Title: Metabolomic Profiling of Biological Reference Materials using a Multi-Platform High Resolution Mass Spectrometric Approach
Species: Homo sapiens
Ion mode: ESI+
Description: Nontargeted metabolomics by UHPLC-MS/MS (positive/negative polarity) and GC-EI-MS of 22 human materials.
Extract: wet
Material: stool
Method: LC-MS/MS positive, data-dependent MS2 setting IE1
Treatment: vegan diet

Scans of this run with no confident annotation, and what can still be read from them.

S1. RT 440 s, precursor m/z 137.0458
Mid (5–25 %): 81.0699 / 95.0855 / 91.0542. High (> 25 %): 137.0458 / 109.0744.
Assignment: Composition C5H5N4O+; not identified further. A better scan would help confirm this.

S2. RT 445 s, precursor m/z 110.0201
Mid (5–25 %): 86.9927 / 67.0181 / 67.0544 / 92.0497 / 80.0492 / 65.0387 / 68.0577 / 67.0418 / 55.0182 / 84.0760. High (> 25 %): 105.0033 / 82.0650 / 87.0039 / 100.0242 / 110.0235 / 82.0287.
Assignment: Probably not a sample metabolite as such: magnesium adduct ion, MgC2H4N3O+. A better scan would help confirm this.

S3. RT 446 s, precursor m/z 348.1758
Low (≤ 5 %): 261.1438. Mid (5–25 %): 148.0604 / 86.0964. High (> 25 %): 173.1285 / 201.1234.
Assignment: Likely formula C14H25N3O7 ([M+H]+, ion C14H26N3O7+). Class: Polypeptides.
Annotated peaks: 86.0964 C5H12N+; 148.0604 C5H10NO4+; 173.1285 C8H17N2O2+; 201.1234 C9H17N2O3+; 261.1438 C11H21N2O5+ (C3H5NO2 lost)
Candidates for C14H25N3O7 [M+H]+, with the chance of each: Leu-Ser-Glu, CC(C)CC(N)C(=O)NC(CO)C(=O)NC(CCC(=O)O)C(=O)O: 0.17; none of these: 0.83

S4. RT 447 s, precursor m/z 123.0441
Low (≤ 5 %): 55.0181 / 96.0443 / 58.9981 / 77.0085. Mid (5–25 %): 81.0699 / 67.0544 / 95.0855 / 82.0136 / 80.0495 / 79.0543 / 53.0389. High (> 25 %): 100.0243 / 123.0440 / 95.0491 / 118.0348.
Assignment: Likely formula C7H6O2 ([M+H]+, ion C7H7O2+).

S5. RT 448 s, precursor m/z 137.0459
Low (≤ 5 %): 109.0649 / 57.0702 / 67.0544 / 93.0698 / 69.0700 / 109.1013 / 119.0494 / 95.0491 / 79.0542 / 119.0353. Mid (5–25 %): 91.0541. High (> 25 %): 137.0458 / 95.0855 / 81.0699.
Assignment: Likely formula C5H4N4O ([M+H]+, ion C5H5N4O+).

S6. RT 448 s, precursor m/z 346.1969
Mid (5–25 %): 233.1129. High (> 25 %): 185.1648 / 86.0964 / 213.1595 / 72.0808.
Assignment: Likely formula C15H27N3O6 ([M+H]+, ion C15H28N3O6+). Class: Polypeptides.
Annotated peaks: 72.0808 C4H10N+; 86.0964 C5H12N+; 185.1648 C10H21N2O+; 213.1595 C11H21N2O2+; 233.1129 C9H17N2O5+
Candidates for C15H27N3O6 [M+H]+, with the chance of each: Leu-Val-Asp, CC(C)CC(N)C(=O)NC(C(=O)NC(CC(=O)O)C(=O)O)C(C)C: 0.30; Ile-Val-Asp, CCC(C)C(N)C(=O)NC(C(=O)NC(CC(=O)O)C(=O)O)C(C)C: 0.10; none of these: 0.60

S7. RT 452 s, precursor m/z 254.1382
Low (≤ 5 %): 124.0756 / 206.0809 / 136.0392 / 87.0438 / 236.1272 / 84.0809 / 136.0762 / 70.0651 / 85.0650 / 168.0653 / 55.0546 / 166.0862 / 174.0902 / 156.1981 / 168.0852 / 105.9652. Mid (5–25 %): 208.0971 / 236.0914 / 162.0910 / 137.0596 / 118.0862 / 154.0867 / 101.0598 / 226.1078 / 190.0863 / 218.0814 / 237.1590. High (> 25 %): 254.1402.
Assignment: Mass differences fit H2O to 236.1272, C2H4 to 226.1078, C2H6O to 208.0971. Small ions: 168.0653 C8H10NO3+, 154.0867 C8H12NO2+, 136.0762 C8H10NO+, 124.0756 C7H10NO+, 118.0862 C5H12NO2+, 101.0598 C5H9O2+, 87.0438 C4H7O2+, 85.0650 C5H9O+, 84.0809 C5H10N+, 70.0651 C4H8N+, 55.0546 C4H7+.

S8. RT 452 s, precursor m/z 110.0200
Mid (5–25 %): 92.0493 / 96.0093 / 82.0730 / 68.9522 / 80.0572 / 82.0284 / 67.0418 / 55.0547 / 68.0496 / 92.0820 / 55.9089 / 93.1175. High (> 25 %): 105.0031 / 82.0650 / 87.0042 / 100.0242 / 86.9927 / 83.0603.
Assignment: Probably not a sample metabolite as such: magnesium adduct ion, MgC2H4N3O+. A better scan would help confirm this.

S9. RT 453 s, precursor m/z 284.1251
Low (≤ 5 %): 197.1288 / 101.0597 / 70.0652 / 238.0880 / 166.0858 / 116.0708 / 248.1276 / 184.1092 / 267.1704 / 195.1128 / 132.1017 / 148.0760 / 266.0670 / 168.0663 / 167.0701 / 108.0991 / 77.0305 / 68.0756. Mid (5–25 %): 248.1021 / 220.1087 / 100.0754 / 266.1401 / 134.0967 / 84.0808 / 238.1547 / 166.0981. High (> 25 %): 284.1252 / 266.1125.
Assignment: Ion formula probably C12H18N3O5+. A better scan would help confirm this.
Annotated peaks: 70.0652 C4H8N+; 84.0808 C5H10N+; 100.0754 C5H10NO+; 101.0597 C5H9O2+; 116.0708 C5H10NO2+; 132.1017 C6H14NO2+; 134.0967 C9H12N+; 148.0760 C9H10NO+; 166.0858 C9H12NO2+; 166.0981 C8H12N3O+; 167.0701 C9H11O3+; 168.0663 C8H10NO3+; 195.1128 C10H15N2O2+ (C2H3NO3 lost); 197.1288 C10H17N2O2+ (C2HNO3 lost); 220.1087 C11H14N3O2+ (CH2O2 + H2O lost); 248.1021 C12H14N3O3+ (2 H2O lost); 266.1125 C12H16N3O4+ (H2O lost); 284.1252 C12H18N3O5+ precursor

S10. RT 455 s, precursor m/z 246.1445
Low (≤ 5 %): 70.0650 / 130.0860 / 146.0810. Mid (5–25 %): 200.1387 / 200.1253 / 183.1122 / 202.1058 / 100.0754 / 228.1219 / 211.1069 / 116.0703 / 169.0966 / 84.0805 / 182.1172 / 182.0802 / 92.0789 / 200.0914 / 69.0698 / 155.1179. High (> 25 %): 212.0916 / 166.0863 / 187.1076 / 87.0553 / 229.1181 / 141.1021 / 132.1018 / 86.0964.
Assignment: Likely formula C10H19N3O4 ([M+H]+, ion C10H20N3O4+). Class: Carboxylic acids and derivatives.
Annotated peaks: 69.0698 C5H9+; 70.0650 C4H8N+; 84.0805 C5H10N+; 86.0964 C5H12N+; 87.0553 C3H7N2O+; 100.0754 C5H10NO+; 116.0703 C5H10NO2+; 130.0860 C6H12NO2+; 132.1018 C6H14NO2+; 141.1021 C7H13N2O+; 146.0810 C6H12NO3+; 155.1179 C8H15N2O+ (C2H5NO3 lost); 166.0863 C9H12NO2+ (CH8N2O2 lost); 169.0966 C8H13N2O2+ (C2H7NO2 lost); 182.0802 C9H12NO3+ (CH8N2O lost); 183.1122 C9H15N2O2+ (CH5NO2 lost); 187.1076 C8H15N2O3+ (C2H5NO lost); 200.0914 C9H14NO4+ (CH6N2 lost); 200.1387 C9H18N3O2+ (CH2O2 lost); 211.1069 C10H15N2O3+ (H2O + NH3 lost); 229.1181 C10H17N2O4+ (NH3 lost)
Candidates for C10H19N3O4 [M+H]+, with the chance of each: Asparaginyl-Isoleucine, CCC(C)C(NC(=O)C(N)CC(N)=O)C(=O)O: 0.11; Asn-Leu, CC(C)CC(NC(=O)C(N)CC(N)=O)C(=O)O: 0.05; none of these: 0.84

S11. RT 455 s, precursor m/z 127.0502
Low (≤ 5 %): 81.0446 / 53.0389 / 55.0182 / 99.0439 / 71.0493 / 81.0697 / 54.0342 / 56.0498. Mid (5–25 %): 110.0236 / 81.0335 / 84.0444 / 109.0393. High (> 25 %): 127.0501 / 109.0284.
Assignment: Likely Thymine, Cc1cnc(O)nc1O (C5H6N2O2, [M+H]+).

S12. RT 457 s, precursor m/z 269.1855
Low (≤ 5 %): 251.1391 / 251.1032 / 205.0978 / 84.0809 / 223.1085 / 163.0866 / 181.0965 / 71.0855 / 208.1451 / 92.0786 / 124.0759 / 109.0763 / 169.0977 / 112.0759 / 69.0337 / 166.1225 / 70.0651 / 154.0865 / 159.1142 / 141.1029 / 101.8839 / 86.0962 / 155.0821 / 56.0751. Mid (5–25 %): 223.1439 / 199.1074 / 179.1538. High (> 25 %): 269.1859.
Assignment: Mass differences fit C2H6O to 223.1439. Small ions: 169.0977 C8H13N2O2+, 166.1225 C10H16NO+, 154.0865 C8H12NO2+, 124.0759 C7H10NO+, 112.0759 C6H10NO+, 109.0763 C6H9N2+, 86.0962 C5H12N+, 84.0809 C5H10N+, 71.0855 C5H11+, 70.0651 C4H8N+, 69.0337 C4H5O+. Often a marker: 84.0809 (lysine or pipecolate immonium); isomers are possible. Ranked ion formulas (unconfirmed): C14H25N2O3+ 0.34.

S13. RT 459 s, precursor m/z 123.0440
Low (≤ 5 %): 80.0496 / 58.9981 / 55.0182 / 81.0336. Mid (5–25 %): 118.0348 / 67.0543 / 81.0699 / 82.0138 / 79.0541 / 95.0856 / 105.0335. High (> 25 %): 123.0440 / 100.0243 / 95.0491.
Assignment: Likely formula C7H6O2 ([M+H]+, ion C7H7O2+).

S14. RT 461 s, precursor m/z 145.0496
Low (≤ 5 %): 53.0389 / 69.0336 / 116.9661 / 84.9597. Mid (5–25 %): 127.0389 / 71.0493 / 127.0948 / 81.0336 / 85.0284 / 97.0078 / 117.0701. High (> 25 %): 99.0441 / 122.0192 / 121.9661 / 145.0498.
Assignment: Composition C6H9O4+; not identified further. A better scan would help confirm this.
Annotated peaks: 53.0389 C4H5+ (C2H4O4 lost); 69.0336 C4H5O+ (C2H4O3 lost); 71.0493 C4H7O+ (C2H2O3 lost); 81.0336 C5H5O+ (CH2O2 + H2O lost); 85.0284 C4H5O2+ (C2H4O2 lost); 99.0441 C5H7O2+ (CH2O2 lost); 127.0389 C6H7O3+ (H2O lost); 145.0498 C6H9O4+ precursor

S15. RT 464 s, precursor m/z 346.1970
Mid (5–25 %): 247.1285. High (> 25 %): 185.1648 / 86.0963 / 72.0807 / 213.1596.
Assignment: Likely formula C15H27N3O6 ([M+H]+, ion C15H28N3O6+). Class: Polypeptides.
Annotated peaks: 72.0807 C4H10N+; 86.0963 C5H12N+; 185.1648 C10H21N2O+; 213.1596 C11H21N2O2+; 247.1285 C10H19N2O5+ (C5H9NO lost)
Candidates for C15H27N3O6 [M+H]+, with the chance of each: Leu-Val-Asp, CC(C)CC(N)C(=O)NC(C(=O)NC(CC(=O)O)C(=O)O)C(C)C: 0.30; Ile-Val-Asp, CCC(C)C(N)C(=O)NC(C(=O)NC(CC(=O)O)C(=O)O)C(C)C: 0.10; none of these: 0.60

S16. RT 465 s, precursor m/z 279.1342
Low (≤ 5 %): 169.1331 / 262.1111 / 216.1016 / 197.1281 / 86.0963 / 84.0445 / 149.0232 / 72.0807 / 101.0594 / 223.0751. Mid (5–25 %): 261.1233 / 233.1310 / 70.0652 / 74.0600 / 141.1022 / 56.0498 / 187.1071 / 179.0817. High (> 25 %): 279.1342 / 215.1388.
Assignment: Ion formula probably C14H19N2O4+. A better scan would help confirm this.
Annotated peaks: 56.0498 C3H6N+; 70.0652 C4H8N+; 72.0807 C4H10N+; 74.0600 C3H8NO+; 84.0445 C4H6NO+; 86.0963 C5H12N+; 101.0594 C5H9O2+; 141.1022 C7H13N2O+; 149.0232 C8H5O3+; 179.0817 C9H11N2O2+; 187.1071 C8H15N2O3+ (C6H4O lost); 197.1281 C10H17N2O2+ (C4H2O2 lost); 216.1016 C13H14NO2+ (CH5NO2 lost); 261.1233 C14H17N2O3+ (H2O lost); 279.1342 C14H19N2O4+ precursor

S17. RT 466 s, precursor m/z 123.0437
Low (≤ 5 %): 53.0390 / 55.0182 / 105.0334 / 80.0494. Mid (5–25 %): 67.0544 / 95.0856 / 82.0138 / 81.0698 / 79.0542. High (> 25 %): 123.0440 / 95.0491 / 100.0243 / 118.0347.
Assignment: Likely formula C7H6O2 ([M+H]+, ion C7H7O2+).

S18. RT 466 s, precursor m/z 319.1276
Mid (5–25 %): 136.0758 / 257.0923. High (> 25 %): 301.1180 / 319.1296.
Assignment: Ion formula probably C16H19N2O5+.
Annotated peaks: 136.0758 C8H10NO+; 257.0923 C14H13N2O3+ (C2H6O2 lost); 301.1180 C16H17N2O4+ (H2O lost); 319.1296 C16H19N2O5+ precursor
Candidates for C16H18N2O5 [M+H]+, with the chance of each: OCc1cc2c([nH]c3ccccc32)c(C(O)C(O)C(O)CO)n1: 0.09; 1-(1H-perimidin-2-yl)pentane-1,2,3,4,5-pentol, OCC(O)C(O)C(O)C(O)C1=Nc2cccc3cccc(c23)N1: 0.05; none of these: 0.86

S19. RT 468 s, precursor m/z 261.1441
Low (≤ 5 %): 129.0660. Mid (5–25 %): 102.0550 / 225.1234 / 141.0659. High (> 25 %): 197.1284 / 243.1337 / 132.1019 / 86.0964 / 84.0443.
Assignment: Tentatively Glu-Leu, CC(C)CC(NC(=O)C(N)CCC(=O)O)C(=O)O or a related isomer (C11H20N2O5, [M+H]+). Class: Carboxylic acids and derivatives.
Annotated peaks: 84.0443 C4H6NO+; 86.0964 C5H12N+; 102.0550 C4H8NO2+; 129.0660 C5H9N2O2+; 132.1019 C6H14NO2+; 141.0659 C6H9N2O2+; 197.1284 C10H17N2O2+ (CH2O2 + H2O lost); 225.1234 C11H17N2O3+ (2 H2O lost); 243.1337 C11H19N2O4+ (H2O lost)
Candidates for C11H20N2O5 [M+H]+, with the chance of each: Glu-Leu, CC(C)CC(NC(=O)C(N)CCC(=O)O)C(=O)O: 0.56; glutamylisoleucine, CCC(C)C(NC(=O)C(N)CCC(=O)O)C(=O)O: 0.06; none of these: 0.38
